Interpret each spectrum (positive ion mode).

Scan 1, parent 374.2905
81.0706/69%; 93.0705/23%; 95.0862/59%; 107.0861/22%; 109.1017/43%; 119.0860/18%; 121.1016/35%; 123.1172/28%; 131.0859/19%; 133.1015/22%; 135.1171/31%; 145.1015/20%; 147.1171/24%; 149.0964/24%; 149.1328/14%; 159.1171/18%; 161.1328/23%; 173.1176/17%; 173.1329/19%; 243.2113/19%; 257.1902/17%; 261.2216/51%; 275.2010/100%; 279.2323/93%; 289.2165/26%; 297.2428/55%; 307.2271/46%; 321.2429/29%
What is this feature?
Likely formula C20H36O5 ([M+NH4]+, ion C20H40NO5+). (p = 0.77). Retention time: 9.3 min.
Assigned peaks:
- 81.0706 = C6H9+
- 93.0705 = C7H9+
- 95.0862 = C7H11+
- 107.0861 = C8H11+
- 109.1017 = C8H13+
- 119.0860 = C9H11+
- 121.1016 = C9H13+
- 123.1172 = C9H15+
- 131.0859 = C10H11+
- 133.1015 = C10H13+
- 135.1171 = C10H15+
- 145.1015 = C11H13+
- 147.1171 = C11H15+
- 149.0964 = C10H13O+
- 149.1328 = C11H17+
- 159.1171 = C12H15+
- 161.1328 = C12H17+
- 173.1176 = C9H17O3+
- 173.1329 = C13H17+
- 243.2113 = C18H27+
- 257.1902 = C18H25O+
- 261.2216 = C18H29O+
- 275.2010 = C18H27O2+ (C2H13NO3 lost)
- 279.2323 = C18H31O2+ (C2H9NO3 lost)
- 289.2165 = C19H29O2+ (CH11NO3 lost)
- 297.2428 = C18H33O3+ (C2H7NO2 lost)
- 307.2271 = C19H31O3+ (CH9NO2 lost)
- 321.2429 = C20H33O3+ (2 H2O + NH3 lost)

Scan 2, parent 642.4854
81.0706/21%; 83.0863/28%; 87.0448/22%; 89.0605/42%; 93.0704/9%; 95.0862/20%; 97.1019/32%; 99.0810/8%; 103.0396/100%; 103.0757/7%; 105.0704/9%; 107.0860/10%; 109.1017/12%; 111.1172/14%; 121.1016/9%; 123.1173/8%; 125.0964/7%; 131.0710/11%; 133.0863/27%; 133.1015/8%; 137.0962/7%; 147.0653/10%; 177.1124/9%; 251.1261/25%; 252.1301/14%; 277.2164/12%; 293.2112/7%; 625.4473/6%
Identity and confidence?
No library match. No formula scored well. Small ions: 133.1015 C10H13+, 133.0863 C6H13O3+, 131.0710 C6H11O3+, 125.0964 C8H13O+, 123.1173 C9H15+, 121.1016 C9H13+, 111.1172 C8H15+, 109.1017 C8H13+, 107.0860 C8H11+, 105.0704 C8H9+, 103.0757 C5H11O2+, 103.0396 C4H7O3+, 99.0810 C6H11O+, 97.1019 C7H13+, 95.0862 C7H11+, 93.0704 C7H9+, 89.0605 C4H9O2+, 87.0448 C4H7O2+, 83.0863 C6H11+, 81.0706 C6H9+. Possible markers: 133.0863 (polyethylene glycol unit), 89.0605 (polyethylene glycol unit). Retention time: 9.4 min.

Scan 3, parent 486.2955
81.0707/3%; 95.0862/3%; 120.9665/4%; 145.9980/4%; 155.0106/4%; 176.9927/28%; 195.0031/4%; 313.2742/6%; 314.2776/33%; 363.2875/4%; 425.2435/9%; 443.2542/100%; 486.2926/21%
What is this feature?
Likely the lipid LPE O-18:2 (C23H46NO6P, [M+Na]+). (p = 0.84). Retention time: 9.4 min.
Assigned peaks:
- 145.9980 = C2H6NNaO3P+
- 176.9927 = C3H7NaO5P+
- 195.0031 = C3H9NaO6P+
- 313.2742 = C19H37O3+
- 425.2435 = C21H39NaO5P+ (C2H7NO lost)
- 443.2542 = C21H41NaO6P+ (C2H5N lost)
- 486.2926 = precursor

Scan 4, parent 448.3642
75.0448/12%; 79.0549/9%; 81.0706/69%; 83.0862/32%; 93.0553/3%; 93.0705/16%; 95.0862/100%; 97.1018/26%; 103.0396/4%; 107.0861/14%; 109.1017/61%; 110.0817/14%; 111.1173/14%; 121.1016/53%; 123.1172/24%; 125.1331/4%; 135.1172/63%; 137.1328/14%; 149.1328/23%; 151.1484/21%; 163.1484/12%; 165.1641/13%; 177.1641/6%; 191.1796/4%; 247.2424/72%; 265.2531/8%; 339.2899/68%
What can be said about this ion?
[M+NH4]+ of C24H46O6; a weak lead is [2-(2,3-dihydroxypropoxy)-3-hydroxypropyl] octadec-9-enoate, CCCCCCCCC=CCCCCCCCC(=O)OCC(CO)OCC(O)CO or something close to it. Class: Glycerolipids. (p = 0.52). Retention time: 9.5 min.
Chance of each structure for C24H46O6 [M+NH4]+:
- 23% Diglyceryl monooleate, CCCCCCCCC=CCCCCCCCC(=O)OCC(O)COCC(O)CO
- 9% [2-(2,3-dihydroxypropoxy)-3-hydroxypropyl] octadec-9-enoate, CCCCCCCCC=CCCCCCCCC(=O)OCC(CO)OCC(O)CO
- 8% CCCCCCCCC=CCCCCCCCC(=O)OC(CO)COCC(O)CO
- 60% none of these
Assigned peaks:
- 75.0448 = C3H7O2+
- 79.0549 = C6H7+
- 81.0706 = C6H9+
- 83.0862 = C6H11+
- 93.0705 = C7H9+
- 95.0862 = C7H11+
- 97.1018 = C7H13+
- 107.0861 = C8H11+
- 109.1017 = C8H13+
- 111.1173 = C8H15+
- 121.1016 = C9H13+
- 123.1172 = C9H15+
- 135.1172 = C10H15+
- 137.1328 = C10H17+
- 149.1328 = C11H17+
- 151.1484 = C11H19+
- 163.1484 = C12H19+
- 165.1641 = C12H21+
- 177.1641 = C13H21+
- 339.2899 = C21H39O3+

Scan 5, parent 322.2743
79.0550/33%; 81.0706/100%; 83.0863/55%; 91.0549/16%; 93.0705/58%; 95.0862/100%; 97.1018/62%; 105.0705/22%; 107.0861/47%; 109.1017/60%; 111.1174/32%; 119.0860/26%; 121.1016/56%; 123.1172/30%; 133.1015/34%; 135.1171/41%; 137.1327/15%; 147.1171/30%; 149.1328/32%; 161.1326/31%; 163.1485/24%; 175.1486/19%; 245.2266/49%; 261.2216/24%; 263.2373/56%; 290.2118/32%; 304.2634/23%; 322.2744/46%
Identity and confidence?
Tentatively the lipid NAE 18:3 (C20H35NO2, [M+H]+). (p = 0.58). Retention time: 9.5 min.
Assigned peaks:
- 79.0550 = C6H7+
- 81.0706 = C6H9+
- 83.0863 = C6H11+
- 91.0549 = C7H7+
- 93.0705 = C7H9+
- 95.0862 = C7H11+
- 97.1018 = C7H13+
- 105.0705 = C8H9+
- 107.0861 = C8H11+
- 109.1017 = C8H13+
- 111.1174 = C8H15+
- 119.0860 = C9H11+
- 121.1016 = C9H13+
- 123.1172 = C9H15+
- 133.1015 = C10H13+
- 135.1171 = C10H15+
- 137.1327 = C10H17+
- 147.1171 = C11H15+
- 149.1328 = C11H17+
- 161.1326 = C12H17+
- 163.1485 = C12H19+
- 175.1486 = C13H19+
- 245.2266 = C18H29+ (C2H7NO2 lost)
- 261.2216 = C18H29O+ (C2H7NO lost)
- 263.2373 = C18H31O+ (C2H5NO lost)
- 304.2634 = C20H34NO+ (H2O lost)
- 322.2744 = precursor

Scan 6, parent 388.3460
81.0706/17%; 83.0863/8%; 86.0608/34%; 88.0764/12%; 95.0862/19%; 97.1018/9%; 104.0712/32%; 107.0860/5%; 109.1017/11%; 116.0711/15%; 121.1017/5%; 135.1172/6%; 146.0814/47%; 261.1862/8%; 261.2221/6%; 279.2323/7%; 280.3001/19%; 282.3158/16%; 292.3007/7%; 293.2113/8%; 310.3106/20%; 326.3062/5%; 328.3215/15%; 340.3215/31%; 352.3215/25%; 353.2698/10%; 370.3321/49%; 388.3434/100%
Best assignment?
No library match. No formula scored well. Small ions: 146.0814 C6H12NO3+, 135.1172 C10H15+, 121.1017 C9H13+, 116.0711 C5H10NO2+, 109.1017 C8H13+, 107.0860 C8H11+, 104.0712 C4H10NO2+, 97.1018 C7H13+, 95.0862 C7H11+, 88.0764 C4H10NO+, 86.0608 C4H8NO+, 83.0863 C6H11+, 81.0706 C6H9+. Retention time: 9.4 min.

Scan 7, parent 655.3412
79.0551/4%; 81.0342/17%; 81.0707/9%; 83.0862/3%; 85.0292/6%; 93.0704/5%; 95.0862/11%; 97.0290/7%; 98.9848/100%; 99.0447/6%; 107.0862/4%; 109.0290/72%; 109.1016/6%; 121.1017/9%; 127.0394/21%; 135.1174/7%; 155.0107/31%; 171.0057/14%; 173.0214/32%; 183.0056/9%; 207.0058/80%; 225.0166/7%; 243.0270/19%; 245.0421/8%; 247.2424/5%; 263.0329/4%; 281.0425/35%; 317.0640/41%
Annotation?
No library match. No formula scored well. Small ions: 135.1174 C10H15+, 127.0394 C6H7O3+, 121.1017 C9H13+, 109.1016 C8H13+, 109.0290 C6H5O2+, 99.0447 C5H7O2+, 97.0290 C5H5O2+, 95.0862 C7H11+, 93.0704 C7H9+, 85.0292 C4H5O2+, 81.0707 C6H9+, 81.0342 C5H5O+. Retention time: 9.3 min.

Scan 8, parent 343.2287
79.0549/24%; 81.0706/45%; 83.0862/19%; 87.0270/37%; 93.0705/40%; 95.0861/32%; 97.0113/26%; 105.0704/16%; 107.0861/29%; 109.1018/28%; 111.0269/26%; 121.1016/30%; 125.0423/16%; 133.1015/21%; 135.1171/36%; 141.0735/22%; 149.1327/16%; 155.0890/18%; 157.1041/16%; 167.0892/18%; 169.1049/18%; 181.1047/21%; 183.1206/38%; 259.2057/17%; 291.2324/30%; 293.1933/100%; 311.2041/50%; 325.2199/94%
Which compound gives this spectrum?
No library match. No formula scored well. Precursor loses CH4O to 311.2041. Small ions: 149.1327 C11H17+, 135.1171 C10H15+, 133.1015 C10H13+, 121.1016 C9H13+, 109.1018 C8H13+, 107.0861 C8H11+, 105.0704 C8H9+, 95.0861 C7H11+, 93.0705 C7H9+, 83.0862 C6H11+, 81.0706 C6H9+, 79.0549 C6H7+. Retention time: 9.4 min.

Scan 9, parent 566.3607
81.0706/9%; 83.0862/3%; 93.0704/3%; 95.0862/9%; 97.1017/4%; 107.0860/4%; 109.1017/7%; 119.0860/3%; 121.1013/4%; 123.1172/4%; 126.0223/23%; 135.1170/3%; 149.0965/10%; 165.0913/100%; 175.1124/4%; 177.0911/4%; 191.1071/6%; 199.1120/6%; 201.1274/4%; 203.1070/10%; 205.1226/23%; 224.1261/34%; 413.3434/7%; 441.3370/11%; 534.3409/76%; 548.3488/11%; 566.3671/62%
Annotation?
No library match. No formula scored well. Small ions: 149.0965 C10H13O+, 109.1017 C8H13+, 95.0862 C7H11+, 81.0706 C6H9+. Retention time: 9.3 min.

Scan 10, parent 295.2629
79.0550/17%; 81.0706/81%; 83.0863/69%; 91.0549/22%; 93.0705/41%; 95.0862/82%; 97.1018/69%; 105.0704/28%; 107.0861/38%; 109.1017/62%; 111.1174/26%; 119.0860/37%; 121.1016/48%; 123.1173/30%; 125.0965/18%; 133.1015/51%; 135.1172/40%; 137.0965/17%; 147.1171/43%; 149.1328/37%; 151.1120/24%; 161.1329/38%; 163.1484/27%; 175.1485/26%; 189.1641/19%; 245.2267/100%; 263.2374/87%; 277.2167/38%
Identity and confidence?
Tentatively the lipid FA 18:1;O methyl ester (C19H36O3, [M+H-H2O]+). (p = 0.64). Retention time: 9.3 min.
Assigned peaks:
- 79.0550 = C6H7+
- 81.0706 = C6H9+
- 83.0863 = C6H11+
- 91.0549 = C7H7+
- 93.0705 = C7H9+
- 95.0862 = C7H11+
- 97.1018 = C7H13+
- 105.0704 = C8H9+
- 107.0861 = C8H11+
- 109.1017 = C8H13+
- 111.1174 = C8H15+
- 119.0860 = C9H11+
- 121.1016 = C9H13+
- 123.1173 = C9H15+
- 125.0965 = C8H13O+
- 133.1015 = C10H13+
- 135.1172 = C10H15+
- 137.0965 = C9H13O+
- 147.1171 = C11H15+
- 149.1328 = C11H17+
- 151.1120 = C10H15O+
- 161.1329 = C12H17+
- 163.1484 = C12H19+
- 245.2267 = C18H29+ (CH6O2 lost)
- 263.2374 = C18H31O+ (CH4O lost)

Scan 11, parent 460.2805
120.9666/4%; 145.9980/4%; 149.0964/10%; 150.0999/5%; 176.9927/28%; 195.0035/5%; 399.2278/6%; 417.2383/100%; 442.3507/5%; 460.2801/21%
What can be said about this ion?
Tentatively the lipid LPE O-16:1 (C21H44NO6P, [M+Na]+). (p = 0.53). Retention time: 9.3 min.
Assigned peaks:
- 145.9980 = C2H6NNaO3P+
- 149.0964 = C10H13O+
- 176.9927 = C3H7NaO5P+
- 195.0035 = C3H9NaO6P+
- 399.2278 = C19H37NaO5P+ (C2H7NO lost)
- 417.2383 = C19H39NaO6P+ (C2H5N lost)
- 460.2801 = precursor

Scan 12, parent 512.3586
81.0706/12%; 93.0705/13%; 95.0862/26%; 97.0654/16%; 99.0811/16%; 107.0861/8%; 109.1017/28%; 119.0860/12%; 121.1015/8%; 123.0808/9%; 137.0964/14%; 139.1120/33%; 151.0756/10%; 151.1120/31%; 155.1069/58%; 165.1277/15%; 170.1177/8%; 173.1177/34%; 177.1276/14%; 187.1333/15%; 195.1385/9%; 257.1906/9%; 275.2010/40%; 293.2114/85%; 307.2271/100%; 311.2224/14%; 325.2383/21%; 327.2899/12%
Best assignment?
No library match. Tentative formulas, best first: C28H50NO7+ (100% of fragment height). If C28H50NO7+: assigned ions: 327.2899 C20H39O3+, 325.2383 C19H33O4+, 311.2224 C18H31O4+, 307.2271 C19H31O3+, 293.2114 C18H29O3+, 275.2010 C18H27O2+, 257.1906 C18H25O+, 195.1385 C12H19O2+, 187.1333 C10H19O3+, 177.1276 C12H17O+, 173.1177 C9H17O3+, 170.1177 C9H16NO2+, 165.1277 C11H17O+, 155.1069 C9H15O2+, 151.1120 C10H15O+, 151.0756 C9H11O2+, 139.1120 C9H15O+, 137.0964 C9H13O+, 123.0808 C8H11O+, 121.1015 C9H13+, 119.0860 C9H11+, 109.1017 C8H13+, 107.0861 C8H11+, 99.0811 C6H11O+, 97.0654 C6H9O+, 95.0862 C7H11+, 93.0705 C7H9+, 81.0706 C6H9+. Retention time: 9.4 min.

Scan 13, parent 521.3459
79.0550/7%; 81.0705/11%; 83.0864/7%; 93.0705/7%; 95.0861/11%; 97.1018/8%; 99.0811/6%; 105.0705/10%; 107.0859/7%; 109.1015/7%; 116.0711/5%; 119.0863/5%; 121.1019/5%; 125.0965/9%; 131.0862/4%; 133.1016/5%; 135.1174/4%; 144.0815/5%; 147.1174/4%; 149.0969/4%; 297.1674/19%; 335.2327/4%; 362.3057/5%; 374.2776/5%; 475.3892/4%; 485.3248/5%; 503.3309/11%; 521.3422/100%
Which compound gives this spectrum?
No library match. No formula scored well. Precursor loses 2 H2O to 485.3248. Small ions: 149.0969 C10H13O+, 147.1174 C11H15+, 144.0815 C10H10N+, 135.1174 C10H15+, 133.1016 C10H13+, 131.0862 C10H11+, 125.0965 C8H13O+, 121.1019 C9H13+, 119.0863 C9H11+, 116.0711 C5H10NO2+, 109.1015 C8H13+, 107.0859 C8H11+, 105.0705 C8H9+, 99.0811 C6H11O+, 97.1018 C7H13+, 95.0861 C7H11+, 93.0705 C7H9+, 83.0864 C6H11+, 81.0705 C6H9+, 79.0550 C6H7+. Retention time: 9.4 min.

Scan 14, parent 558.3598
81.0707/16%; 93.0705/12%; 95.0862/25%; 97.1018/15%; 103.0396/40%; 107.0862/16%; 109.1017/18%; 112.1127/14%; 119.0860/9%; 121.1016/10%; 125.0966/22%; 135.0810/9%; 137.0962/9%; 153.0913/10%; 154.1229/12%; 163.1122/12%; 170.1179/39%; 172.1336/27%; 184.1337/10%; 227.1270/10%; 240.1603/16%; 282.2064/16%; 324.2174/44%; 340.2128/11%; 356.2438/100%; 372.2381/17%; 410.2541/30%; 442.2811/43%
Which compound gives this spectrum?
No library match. No formula scored well. Small ions: 135.0810 C9H11O+, 125.0966 C8H13O+, 121.1016 C9H13+, 119.0860 C9H11+, 112.1127 C7H14N+, 109.1017 C8H13+, 107.0862 C8H11+, 103.0396 C4H7O3+, 97.1018 C7H13+, 95.0862 C7H11+, 93.0705 C7H9+, 81.0707 C6H9+. Retention time: 9.4 min.

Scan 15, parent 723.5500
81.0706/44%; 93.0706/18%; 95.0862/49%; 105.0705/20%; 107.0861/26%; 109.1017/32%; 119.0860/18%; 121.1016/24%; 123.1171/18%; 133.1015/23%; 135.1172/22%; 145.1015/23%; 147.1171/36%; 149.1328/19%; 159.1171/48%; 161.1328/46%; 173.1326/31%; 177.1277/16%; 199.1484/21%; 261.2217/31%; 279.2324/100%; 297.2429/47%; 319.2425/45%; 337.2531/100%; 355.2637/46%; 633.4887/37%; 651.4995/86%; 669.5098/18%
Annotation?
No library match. Tentative formulas, best first: C41H75N2O8+ (100% of fragment height). Small ions: 173.1326 C13H17+, 161.1328 C12H17+, 159.1171 C12H15+, 149.1328 C11H17+, 147.1171 C11H15+, 145.1015 C11H13+, 135.1172 C10H15+, 133.1015 C10H13+, 123.1171 C9H15+, 121.1016 C9H13+, 119.0860 C9H11+, 109.1017 C8H13+, 107.0861 C8H11+, 105.0705 C8H9+, 95.0862 C7H11+, 93.0706 C7H9+, 81.0706 C6H9+. Retention time: 9.5 min.

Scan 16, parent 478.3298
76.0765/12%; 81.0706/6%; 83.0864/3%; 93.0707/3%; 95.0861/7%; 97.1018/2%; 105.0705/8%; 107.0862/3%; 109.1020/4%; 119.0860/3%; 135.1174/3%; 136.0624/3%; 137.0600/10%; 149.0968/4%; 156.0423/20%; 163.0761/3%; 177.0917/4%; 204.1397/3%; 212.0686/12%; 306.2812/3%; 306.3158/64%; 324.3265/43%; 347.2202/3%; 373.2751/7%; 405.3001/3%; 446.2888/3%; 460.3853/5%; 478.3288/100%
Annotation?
Likely the lipid LPE O-19:2 (C24H48NO6P, [M+H]+). (p = 0.76). Retention time: 9.5 min.
Assigned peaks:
- 76.0765 = C3H10NO+
- 81.0706 = C6H9+
- 83.0864 = C6H11+
- 93.0707 = C7H9+
- 95.0861 = C7H11+
- 105.0705 = C8H9+
- 107.0862 = C8H11+
- 109.1020 = C8H13+
- 119.0860 = C9H11+
- 135.1174 = C10H15+
- 137.0600 = C8H9O2+
- 149.0968 = C10H13O+
- 156.0423 = C3H11NO4P+
- 163.0761 = C10H11O2+
- 177.0917 = C11H13O2+
- 212.0686 = C6H15NO5P+
- 306.2812 = C20H36NO+
- 306.3158 = C21H40N+
- 324.3265 = C21H42NO+
- 373.2751 = C24H37O3+
- 478.3288 = precursor

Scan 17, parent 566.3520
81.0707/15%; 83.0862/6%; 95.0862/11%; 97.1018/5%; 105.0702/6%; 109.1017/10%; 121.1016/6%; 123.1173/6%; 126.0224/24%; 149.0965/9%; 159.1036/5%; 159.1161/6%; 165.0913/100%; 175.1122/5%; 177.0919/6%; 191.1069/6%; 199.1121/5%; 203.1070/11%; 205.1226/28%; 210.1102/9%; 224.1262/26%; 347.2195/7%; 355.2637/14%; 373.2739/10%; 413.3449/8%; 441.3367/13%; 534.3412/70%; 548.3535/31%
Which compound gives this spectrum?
Ion formula probably C31H52NO6S+. A better scan would help confirm this. (p = 0.78). Retention time: 9.4 min.
Assigned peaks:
- 81.0707 = C6H9+
- 83.0862 = C6H11+
- 95.0862 = C7H11+
- 97.1018 = C7H13+
- 105.0702 = C8H9+
- 109.1017 = C8H13+
- 121.1016 = C9H13+
- 123.1173 = C9H15+
- 126.0224 = C2H8NO3S+
- 149.0965 = C10H13O+
- 165.0913 = C10H13O2+
- 175.1122 = C12H15O+
- 177.0919 = C11H13O2+
- 191.1069 = C12H15O2+
- 199.1121 = C14H15O+
- 203.1070 = C13H15O2+
- 205.1226 = C13H17O2+
- 355.2637 = C24H35O2+
- 373.2739 = C24H37O3+
- 413.3449 = C25H49O2S+
- 441.3367 = C29H45O3+

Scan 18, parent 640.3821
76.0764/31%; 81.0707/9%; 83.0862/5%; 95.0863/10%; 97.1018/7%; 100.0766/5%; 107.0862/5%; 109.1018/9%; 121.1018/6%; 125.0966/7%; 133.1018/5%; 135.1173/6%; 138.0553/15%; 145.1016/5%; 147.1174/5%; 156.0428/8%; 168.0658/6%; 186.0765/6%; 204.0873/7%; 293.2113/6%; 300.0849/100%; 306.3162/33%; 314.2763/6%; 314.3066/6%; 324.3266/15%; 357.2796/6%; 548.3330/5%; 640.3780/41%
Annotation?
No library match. Tentative formulas, best first: C30H59NO11P+ (96% of fragment height). Small ions: 138.0553 C7H8NO2+, 135.1173 C10H15+, 133.1018 C10H13+, 125.0966 C8H13O+, 121.1018 C9H13+, 109.1018 C8H13+, 107.0862 C8H11+, 97.1018 C7H13+, 95.0863 C7H11+, 81.0707 C6H9+, 76.0764 C3H10NO+. Retention time: 9.4 min.

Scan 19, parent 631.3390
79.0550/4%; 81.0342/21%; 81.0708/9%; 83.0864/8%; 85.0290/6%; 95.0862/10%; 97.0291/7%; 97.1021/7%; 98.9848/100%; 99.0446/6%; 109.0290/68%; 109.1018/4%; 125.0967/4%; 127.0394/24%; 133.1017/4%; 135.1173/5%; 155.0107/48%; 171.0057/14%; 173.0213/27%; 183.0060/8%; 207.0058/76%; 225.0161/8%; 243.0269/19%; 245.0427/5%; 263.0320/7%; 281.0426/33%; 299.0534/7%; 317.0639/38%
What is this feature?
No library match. No formula scored well. Small ions: 127.0394 C6H7O3+, 109.0290 C6H5O2+, 99.0446 C5H7O2+, 97.1021 C7H13+, 97.0291 C5H5O2+, 95.0862 C7H11+, 85.0290 C4H5O2+, 83.0864 C6H11+, 81.0708 C6H9+, 81.0342 C5H5O+. Retention time: 9.5 min.

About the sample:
Organism: Mus musculus
Acquired on: Q Exactive
Preparation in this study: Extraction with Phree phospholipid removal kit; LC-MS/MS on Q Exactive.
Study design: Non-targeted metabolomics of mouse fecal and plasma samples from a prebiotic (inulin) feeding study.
Sample metadata: material: feces; extract: Phree phospholipid removal kit; treatment: inulin prebiotic
Title: Plasma and Fecal Samples
